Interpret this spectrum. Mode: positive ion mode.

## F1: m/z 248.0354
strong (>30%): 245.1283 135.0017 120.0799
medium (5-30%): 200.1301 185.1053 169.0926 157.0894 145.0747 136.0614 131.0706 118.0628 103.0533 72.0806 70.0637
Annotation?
Unassigned. RT 16 s.

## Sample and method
Species: Pseudomonas aeruginosa
Acquired on: impact HD
Strain: mFLRO1
Time: 48 h
Origin: cystic fibrosis clinical isolate
Medium: dialyzed bovine submaxillary mucin SCFM2 artificial sputum medium
Extract: ethyl acetate:methanol 1:1
Study: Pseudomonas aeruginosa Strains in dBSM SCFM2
